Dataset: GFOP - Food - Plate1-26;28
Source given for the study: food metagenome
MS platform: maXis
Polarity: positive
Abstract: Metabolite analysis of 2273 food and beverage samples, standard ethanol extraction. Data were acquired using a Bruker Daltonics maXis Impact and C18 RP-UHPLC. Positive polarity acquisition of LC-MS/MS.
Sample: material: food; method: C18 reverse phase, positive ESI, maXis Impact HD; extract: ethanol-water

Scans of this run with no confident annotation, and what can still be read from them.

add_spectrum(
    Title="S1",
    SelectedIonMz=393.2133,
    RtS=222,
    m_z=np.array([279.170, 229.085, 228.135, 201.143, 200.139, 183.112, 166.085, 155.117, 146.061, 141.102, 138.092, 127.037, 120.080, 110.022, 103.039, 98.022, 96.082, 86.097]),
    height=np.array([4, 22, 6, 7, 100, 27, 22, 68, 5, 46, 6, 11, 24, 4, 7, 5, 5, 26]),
    assignment=["", "C14H13O3+ loss of C5H16N4O2", "", "", "C9H18N3O2+ loss of C10H11NO3", "C9H15N2O2+", "C9H12NO2+", "C8H15N2O+", "", "C7H13N2O+", "C8H12NO+", "", "C8H10N+", "", "C4H7O3+", "", "C6H10N+", "C5H12N+"]
)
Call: [M+H]+ of C19H28N4O5; a weak lead is Asn-Leu-Phe, CC(C)CC(NC(=O)C(N)CC(N)=O)C(=O)NC(Cc1ccccc1)C(=O)O or something close to it. Likely class: Polypeptides.
Structure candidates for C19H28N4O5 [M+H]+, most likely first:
  6% Asn-Ile-Phe, CCC(C)C(NC(=O)C(N)CC(N)=O)C(=O)NC(Cc1ccccc1)C(=O)O
  5% Asn-Leu-Phe, CC(C)CC(NC(=O)C(N)CC(N)=O)C(=O)NC(Cc1ccccc1)C(=O)O
  89% other

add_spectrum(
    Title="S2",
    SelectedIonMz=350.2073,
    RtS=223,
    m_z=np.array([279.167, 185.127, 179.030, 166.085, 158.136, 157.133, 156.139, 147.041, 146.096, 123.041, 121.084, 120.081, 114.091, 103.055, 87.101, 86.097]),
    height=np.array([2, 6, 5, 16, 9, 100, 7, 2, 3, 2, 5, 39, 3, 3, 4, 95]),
    assignment=["", "C9H17N2O2+ loss of C9H11NO2", "", "C9H12NO2+ loss of C9H16N2O2", "", "C8H17N2O+ loss of C10H11NO3", "C9H18NO+ loss of C9H10N2O3", "", "", "", "", "C8H10N+", "", "", "", "C5H12N+"]
)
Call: Likely Ile-Ala-Phe, CCC(C)C(N)C(=O)NC(C)C(=O)NC(Cc1ccccc1)C(=O)O or a close isomer (C18H27N3O4, [M+H]+). Likely class: Polypeptides.
Structure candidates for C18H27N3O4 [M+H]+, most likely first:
  71% Ile-Ala-Phe, CCC(C)C(N)C(=O)NC(C)C(=O)NC(Cc1ccccc1)C(=O)O
  6% Leu-Ala-Phe, CC(C)CC(N)C(=O)NC(C)C(=O)NC(Cc1ccccc1)C(=O)O
  23% other

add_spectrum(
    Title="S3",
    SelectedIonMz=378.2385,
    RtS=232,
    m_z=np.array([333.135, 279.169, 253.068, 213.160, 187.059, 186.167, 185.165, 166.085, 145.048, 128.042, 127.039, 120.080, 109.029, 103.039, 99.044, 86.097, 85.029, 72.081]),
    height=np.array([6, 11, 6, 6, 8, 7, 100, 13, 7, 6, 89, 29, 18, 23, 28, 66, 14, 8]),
    assignment=["", "C15H23N2O3+ loss of C5H9NO", "", "C11H21N2O2+ loss of C9H11NO2", "", "", "C10H21N2O+ loss of C10H11NO3", "C9H12NO2+", "", "", "C6H7O3+", "C8H10N+", "C6H5O2+", "C4H7O3+", "C5H7O2+", "C5H12N+", "C4H5O2+", "C4H10N+"]
)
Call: Ion formula probably C20H32N3O4+.
Structure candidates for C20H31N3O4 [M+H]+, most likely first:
  20% Leu-Val-Phe, CC(C)CC(N)C(=O)NC(C(=O)NC(Cc1ccccc1)C(=O)O)C(C)C
  9% Val-Ile-Phe, CCC(C)C(NC(=O)C(N)C(C)C)C(=O)NC(Cc1ccccc1)C(=O)O
  6% Ile-Val-Phe, CCC(C)C(N)C(=O)NC(C(=O)NC(Cc1ccccc1)C(=O)O)C(C)C
  5% Val-Leu-Phe, CC(C)CC(NC(=O)C(N)C(C)C)C(=O)NC(Cc1ccccc1)C(=O)O
  60% other

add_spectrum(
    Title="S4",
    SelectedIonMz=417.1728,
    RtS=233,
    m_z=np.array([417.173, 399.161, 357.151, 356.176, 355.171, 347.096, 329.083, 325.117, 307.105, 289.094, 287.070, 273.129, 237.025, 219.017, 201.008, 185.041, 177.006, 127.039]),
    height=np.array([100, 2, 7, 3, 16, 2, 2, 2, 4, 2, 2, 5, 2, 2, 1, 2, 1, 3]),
    assignment=["C17H30NaO10+ (precursor)", "C17H28NaO9+ loss of H2O", "C15H26NaO8+ loss of C2H4O2", "", "C16H28NaO7+ loss of CH2O3", "C12H20NaO10+ loss of C5H10", "C12H18NaO9+ loss of C5H12O", "", "", "", "", "C11H22NaO6+ loss of C6H8O4", "C7H9O9+ loss of C10H21NaO", "", "", "C6H10NaO5+", "", "C6H7O3+"]
)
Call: [M+Na]+ of C17H30O10; a weak lead is CCCC(C)OC1OC(COC(=O)CC(C)(O)CC(=O)O)C(O)C(O)C1O or something close to it.
Structure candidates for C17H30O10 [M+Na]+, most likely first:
  58% CCCC(C)OC1OC(COC(=O)CC(C)(O)CC(=O)O)C(O)C(O)C1O
  42% other

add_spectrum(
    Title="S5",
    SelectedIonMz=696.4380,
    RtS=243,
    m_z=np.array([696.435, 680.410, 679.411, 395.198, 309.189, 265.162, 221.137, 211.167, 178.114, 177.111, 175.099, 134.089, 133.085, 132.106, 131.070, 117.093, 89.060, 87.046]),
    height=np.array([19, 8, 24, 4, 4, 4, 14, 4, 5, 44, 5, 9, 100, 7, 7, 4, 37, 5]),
    assignment=["C30H66NO16+ (precursor)", "C29H62NO16+ loss of CH4", "C30H63O16+ loss of NH3", "", "", "C12H25O6+ (*CCOCCOCCOCCOCCOCCO)", "C10H21O5+ (*CCOCCOCCOCCOCCO)", "", "", "C8H17O4+ (*CCOCCOCCOCCO)", "", "", "C6H13O3+ (*CCOCCOCCO)", "", "C6H11O3+", "", "C4H9O2+ (*CCOCCO)", ""]
)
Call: [M+NH4]+ of C30H62O16, probably HO-PEG15-OH, OCCOCCOCCOCCOCCOCCOCCOCCOCCOCCOCCOCCOCCOCCOCCO. Likely class: Organooxygen compounds.
Structure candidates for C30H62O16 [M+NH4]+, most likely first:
  74% HO-PEG15-OH, OCCOCCOCCOCCOCCOCCOCCOCCOCCOCCOCCOCCOCCOCCOCCO
  26% other

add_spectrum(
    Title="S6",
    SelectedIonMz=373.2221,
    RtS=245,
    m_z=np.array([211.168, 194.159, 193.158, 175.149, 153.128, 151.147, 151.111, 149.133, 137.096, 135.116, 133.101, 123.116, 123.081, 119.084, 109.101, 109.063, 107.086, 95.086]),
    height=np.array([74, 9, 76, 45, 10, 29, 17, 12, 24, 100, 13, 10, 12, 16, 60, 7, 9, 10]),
    assignment=["C13H23O2+ loss of C6H10O5", "", "C13H21O+ loss of C6H12O6", "C13H19+ loss of C6H14O7", "C10H17O+", "C11H19+", "C10H15O+", "C11H17+", "C9H13O+", "C10H15+", "C10H13+", "C9H15+", "C8H11O+", "", "C8H13+", "C7H9O+", "C8H11+", "C7H11+"]
)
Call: Ion C19H33O7+, likely [M+H]+ of C19H32O7; structure open. Likely class: Fatty Acyls.
Structure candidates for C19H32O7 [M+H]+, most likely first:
  12% CC1=CC(=O)CC(C)(C)C1CCC(C)OC1OC(CO)C(O)C(O)C1O
  88% other

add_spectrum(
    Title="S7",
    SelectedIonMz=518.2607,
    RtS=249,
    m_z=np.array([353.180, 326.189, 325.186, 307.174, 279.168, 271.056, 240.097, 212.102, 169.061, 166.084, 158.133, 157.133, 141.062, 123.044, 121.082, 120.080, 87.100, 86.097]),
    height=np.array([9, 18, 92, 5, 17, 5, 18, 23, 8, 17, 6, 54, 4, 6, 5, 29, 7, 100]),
    assignment=["C16H25N4O5+ loss of C9H11NO2", "", "C15H25N4O4+ loss of C10H11NO3", "", "C15H23N2O3+", "C10H11N2O7+", "C10H14N3O4+", "C9H14N3O3+", "C7H9N2O3+", "", "", "C8H17N2O+", "", "C7H7O2+", "", "C8H10N+", "", "C5H12N+"]
)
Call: Ion C25H36N5O7+, likely [M+H]+ of C25H35N5O7; structure open. Likely class: Polypeptides.

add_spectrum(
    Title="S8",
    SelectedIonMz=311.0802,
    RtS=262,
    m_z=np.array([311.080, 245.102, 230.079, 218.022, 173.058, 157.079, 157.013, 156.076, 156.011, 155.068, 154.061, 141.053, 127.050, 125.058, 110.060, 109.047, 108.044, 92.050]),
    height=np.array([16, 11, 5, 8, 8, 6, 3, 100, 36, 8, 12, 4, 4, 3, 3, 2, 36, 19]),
    assignment=["C12H15N4O4S+ (precursor)", "C12H13N4O2+ loss of H2O2S", "", "C6H8N3O4S+ (*S(=O)(=O)Nc1cc(OC)nc(OC)n1)", "", "", "", "C6H10N3O2+ (*Nc1cc(OC)nc(OC)n1)", "C6H6NO2S+ (*S(=O)(=O)c1ccc(N)cc1)", "", "C6H8N3O2+ (*Nc1cc(OC)nc(OC)n1)", "", "C5H7N2O2+ loss of C7H8N2O2S", "", "", "", "C6H6NO+", "C6H6N+ (*c1ccc(N)cc1)"]
)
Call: [M+H]+ of C12H14N4O4S, probably Sulfadimethoxine, COc1cc(NS(=O)(=O)c2ccc(N)cc2)nc(OC)n1. Likely class: Benzene and substituted derivatives.
Structure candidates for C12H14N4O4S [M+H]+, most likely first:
  79% Sulfadimethoxine, COc1cc(NS(=O)(=O)c2ccc(N)cc2)nc(OC)n1
  9% sulphamoprine, COc1cc(OC)nc(NS(=O)(=O)c2ccc(N)cc2)n1
  5% Sulfadoxine, COc1ncnc(NS(=O)(=O)c2ccc(N)cc2)c1OC
  7% other

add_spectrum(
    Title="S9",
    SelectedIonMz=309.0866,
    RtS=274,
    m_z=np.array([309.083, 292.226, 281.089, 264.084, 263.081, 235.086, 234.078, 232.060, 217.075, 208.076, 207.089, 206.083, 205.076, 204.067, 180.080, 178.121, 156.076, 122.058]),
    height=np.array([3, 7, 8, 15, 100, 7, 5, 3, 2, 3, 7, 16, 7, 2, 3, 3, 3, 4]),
    assignment=["C17H13N2O4+ (precursor)", "", "C16H13N2O3+ loss of CO", "", "C16H11N2O2+ loss of CH2O2", "C15H11N2O+ loss of C2H2O3", "", "", "", "", "", "", "C14H9N2+ loss of C3H4O4", "", "", "", "", ""]
)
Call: [M+H]+ of C17H12N2O4, probably Flazin, O=C(O)c1cc2c([nH]c3ccccc32)c(-c2ccc(CO)o2)n1. Likely class: Harmala alkaloids.
Structure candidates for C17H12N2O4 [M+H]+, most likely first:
  81% Flazin, O=C(O)c1cc2c([nH]c3ccccc32)c(-c2ccc(CO)o2)n1
  19% other

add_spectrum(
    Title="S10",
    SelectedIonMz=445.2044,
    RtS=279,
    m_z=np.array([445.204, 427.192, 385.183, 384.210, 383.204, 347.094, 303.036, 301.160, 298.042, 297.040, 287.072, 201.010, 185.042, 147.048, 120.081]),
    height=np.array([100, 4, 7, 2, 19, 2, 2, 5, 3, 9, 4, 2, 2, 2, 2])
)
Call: Neutral losses: H2O to 427.192, C2H4O2 to 385.183. Fragments with one fitting formula: 120.081 C8H10N+.

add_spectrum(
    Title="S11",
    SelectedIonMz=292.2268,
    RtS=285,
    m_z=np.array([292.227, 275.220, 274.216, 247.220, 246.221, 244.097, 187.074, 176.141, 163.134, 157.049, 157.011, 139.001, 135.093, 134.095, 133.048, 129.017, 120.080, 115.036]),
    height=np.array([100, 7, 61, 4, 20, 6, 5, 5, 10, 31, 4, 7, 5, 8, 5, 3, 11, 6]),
    assignment=["C18H30NO2+ (precursor)", "", "C18H28NO+ loss of H2O", "", "C17H28N+ loss of CH2O2", "", "", "", "", "", "", "", "", "C9H12N+ loss of C9H18O2", "", "", "C8H10N+ loss of C10H20O2", ""]
)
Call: Ion C18H30NO2+, likely [M+H]+ of C18H29NO2; structure open. A better scan would help confirm this.

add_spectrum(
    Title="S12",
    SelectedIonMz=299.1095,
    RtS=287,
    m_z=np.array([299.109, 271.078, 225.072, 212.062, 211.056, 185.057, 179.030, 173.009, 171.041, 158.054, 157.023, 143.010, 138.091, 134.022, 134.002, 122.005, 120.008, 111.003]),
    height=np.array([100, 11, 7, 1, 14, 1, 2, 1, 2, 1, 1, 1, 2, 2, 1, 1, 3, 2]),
    assignment=["C12H20NaO7+ (precursor)", "C10H16NaO7+ loss of C2H4", "C9H14NaO5+ loss of C3H6O2", "", "C8H12NaO5+ loss of C4H8O2", "", "C7H8NaO4+ loss of C5H12O3", "C6H5O6+ loss of C6H15NaO", "", "", "", "", "", "", "", "", "", ""]
)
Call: [M+Na]+ of C12H20O7, probably Triethyl citrate, CCOC(=O)CC(O)(CC(=O)OCC)C(=O)OCC. Likely class: Carboxylic acids and derivatives.
Structure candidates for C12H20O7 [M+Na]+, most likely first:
  87% Triethyl citrate, CCOC(=O)CC(O)(CC(=O)OCC)C(=O)OCC
  13% other

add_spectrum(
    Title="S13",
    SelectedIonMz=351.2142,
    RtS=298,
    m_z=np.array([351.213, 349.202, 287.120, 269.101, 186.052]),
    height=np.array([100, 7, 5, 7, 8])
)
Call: Ion formula probably C20H31O5+. A better scan would help confirm this.

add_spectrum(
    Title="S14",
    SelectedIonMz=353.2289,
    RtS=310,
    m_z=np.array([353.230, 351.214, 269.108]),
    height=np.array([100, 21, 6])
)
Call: Ion C18H34NaO5+, likely [M+Na]+ of C18H34O5; structure open.

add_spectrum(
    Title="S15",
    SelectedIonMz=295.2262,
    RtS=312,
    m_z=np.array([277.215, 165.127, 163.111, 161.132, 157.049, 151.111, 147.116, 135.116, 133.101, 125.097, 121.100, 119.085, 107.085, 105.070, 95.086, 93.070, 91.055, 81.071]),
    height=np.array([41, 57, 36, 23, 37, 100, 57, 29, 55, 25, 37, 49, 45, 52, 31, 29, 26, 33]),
    assignment=["C18H29O2+ loss of H2O", "C11H17O+ loss of C7H14O2", "C11H15O+ loss of C7H16O2", "C12H17+ loss of C6H14O3", "", "C10H15O+ loss of C8H16O2", "C11H15+ loss of C7H16O3", "C10H15+ loss of C8H16O3", "C10H13+ loss of C8H18O3", "C8H13O+ loss of C10H18O2", "C9H13+ loss of C9H18O3", "C9H11+ loss of C9H20O3", "C8H11+ loss of C10H20O3", "C8H9+ loss of C10H22O3", "C7H11+", "C7H9+", "C7H7+", "C6H9+"]
)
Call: A weak lead: FA 18:3;O, C18H30O3, [M+H]+.

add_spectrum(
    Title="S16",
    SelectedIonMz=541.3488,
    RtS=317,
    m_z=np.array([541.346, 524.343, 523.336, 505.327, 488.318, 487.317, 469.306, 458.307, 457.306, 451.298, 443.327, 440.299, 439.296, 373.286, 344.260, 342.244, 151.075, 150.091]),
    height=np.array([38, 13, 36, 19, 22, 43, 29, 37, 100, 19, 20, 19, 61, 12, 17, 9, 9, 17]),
    assignment=["C28H49N2O8+ (precursor)", "", "C28H47N2O7+ loss of H2O", "C28H45N2O6+ loss of 2 H2O", "C25H46NO8+ loss of C3H3N", "C28H43N2O5+ loss of 3 H2O", "C28H41N2O4+ loss of H8O4", "", "C27H41N2O4+ loss of CH8O4", "", "C27H43N2O3+ loss of CH6O5", "", "C27H39N2O3+ loss of CH10O5", "C23H37N2O2+ loss of C5H12O6", "C22H34NO2+ loss of C6H15NO6", "", "C9H11O2+", "C9H12NO+"]
)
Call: Ion C28H49N2O8+, likely [M+H]+ of C28H48N2O8; structure open.

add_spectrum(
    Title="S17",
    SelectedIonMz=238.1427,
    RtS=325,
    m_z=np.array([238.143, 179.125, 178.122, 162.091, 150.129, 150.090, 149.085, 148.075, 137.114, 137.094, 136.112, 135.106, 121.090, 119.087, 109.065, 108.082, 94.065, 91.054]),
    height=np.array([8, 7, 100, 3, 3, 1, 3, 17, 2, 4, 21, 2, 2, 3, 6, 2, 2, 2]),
    assignment=["C13H20NO3+ (precursor)", "", "C11H16NO+ loss of C2H4O2", "", "", "", "", "C9H10NO+ loss of C4H10O2", "", "", "C9H14N+ loss of C4H6O3", "", "", "", "C7H9O+ loss of C6H11NO2", "", "", ""]
)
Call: Ion C13H20NO3+, likely [M+H]+ of C13H19NO3; structure open.

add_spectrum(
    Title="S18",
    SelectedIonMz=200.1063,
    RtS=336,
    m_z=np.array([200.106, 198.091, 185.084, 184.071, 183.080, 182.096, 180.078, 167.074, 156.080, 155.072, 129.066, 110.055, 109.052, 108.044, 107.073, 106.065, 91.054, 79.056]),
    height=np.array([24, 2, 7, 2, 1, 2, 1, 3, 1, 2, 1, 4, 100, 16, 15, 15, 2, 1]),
    assignment=["C13H14NO+ (precursor)", "", "", "", "", "", "", "", "", "", "", "", "", "C6H6NO+ loss of C7H8", "", "C7H8N+ loss of C6H6O", "", ""]
)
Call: [M+H]+ of C13H13NO; a weak lead is 3-(4-methylanilino)phenol, Cc1ccc(Nc2cccc(O)c2)cc1 or something close to it. Likely class: Benzene and substituted derivatives.

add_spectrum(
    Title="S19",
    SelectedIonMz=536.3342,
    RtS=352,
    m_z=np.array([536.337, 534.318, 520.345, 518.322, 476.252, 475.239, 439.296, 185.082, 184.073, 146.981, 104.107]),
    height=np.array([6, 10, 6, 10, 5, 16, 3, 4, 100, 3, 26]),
    assignment=["C26H51NO8P+ (precursor)", "", "", "C26H49NO7P+ loss of H2O", "", "", "", "C9H13O4+", "C5H15NO4P+", "", "C5H14NO+"]
)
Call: A weak lead: LPC 18:2;O, C26H50NO8P, [M+H]+.

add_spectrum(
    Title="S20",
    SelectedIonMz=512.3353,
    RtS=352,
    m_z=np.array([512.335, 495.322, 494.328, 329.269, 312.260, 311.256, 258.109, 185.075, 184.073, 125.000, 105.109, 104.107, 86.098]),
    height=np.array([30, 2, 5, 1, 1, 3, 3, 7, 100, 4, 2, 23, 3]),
    assignment=["C24H51NO8P+ (precursor)", "", "", "", "", "", "", "", "C5H15NO4P+", "C2H6O4P+", "", "C5H14NO+", ""]
)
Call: A weak lead: LPC 16:0;O, C24H50NO8P, [M+H]+.

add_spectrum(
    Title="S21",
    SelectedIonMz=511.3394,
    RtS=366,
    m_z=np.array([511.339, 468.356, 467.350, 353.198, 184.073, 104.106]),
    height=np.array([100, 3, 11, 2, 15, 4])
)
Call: Neutral losses: CO2 to 467.350. Fragments with one fitting formula: 104.106 C5H14NO+.

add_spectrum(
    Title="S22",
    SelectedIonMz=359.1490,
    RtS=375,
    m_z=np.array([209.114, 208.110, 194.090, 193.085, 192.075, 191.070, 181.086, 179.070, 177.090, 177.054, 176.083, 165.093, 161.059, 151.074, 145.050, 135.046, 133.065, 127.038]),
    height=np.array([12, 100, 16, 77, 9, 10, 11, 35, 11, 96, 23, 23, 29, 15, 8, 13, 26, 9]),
    assignment=["", "", "", "C11H13O3+ loss of C9H10O3", "", "C11H11O3+ loss of C9H12O3", "C10H13O3+ loss of C10H10O3", "C10H11O3+ loss of C10H12O3", "C11H13O2+ loss of C9H10O4", "C10H9O3+ loss of C10H14O3", "", "", "C10H9O2+ loss of C10H14O4", "C9H11O2+", "C6H9O4+", "", "C9H9O+", "C6H7O3+"]
)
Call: Ion C20H23O6+, likely [M+H]+ of C20H22O6; structure open.
Structure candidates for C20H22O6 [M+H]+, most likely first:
  15% COc1cc(C2Oc3cc(C(C)=O)ccc3OC2C)cc(OC)c1OC (in silico)
  85% other

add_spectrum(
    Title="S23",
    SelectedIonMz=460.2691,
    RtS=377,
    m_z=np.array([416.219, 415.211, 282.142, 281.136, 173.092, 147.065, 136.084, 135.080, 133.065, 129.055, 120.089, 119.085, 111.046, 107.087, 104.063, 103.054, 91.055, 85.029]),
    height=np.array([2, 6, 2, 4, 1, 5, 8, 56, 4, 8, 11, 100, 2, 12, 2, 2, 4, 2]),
    assignment=["", "C24H31O6+ loss of C2H7N", "", "C15H21O5+ loss of C11H17NO", "", "C6H11O4+", "", "C9H11O+", "C9H9O+", "C6H9O3+", "", "C9H11+", "", "", "", "", "", ""]
)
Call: Ion formula probably C26H38NO6+. A better scan would help confirm this.

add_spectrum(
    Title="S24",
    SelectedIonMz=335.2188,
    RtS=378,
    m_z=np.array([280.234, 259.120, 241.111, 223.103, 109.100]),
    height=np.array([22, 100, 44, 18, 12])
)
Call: Ion formula probably C18H32NaO4+. A better scan would help confirm this. Some main peaks are unassigned, so the spectrum may be mixed.

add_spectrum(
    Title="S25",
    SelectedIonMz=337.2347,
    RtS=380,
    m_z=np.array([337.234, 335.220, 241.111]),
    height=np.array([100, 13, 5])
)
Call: Ion formula probably C18H34NaO4+. A better scan would help confirm this.
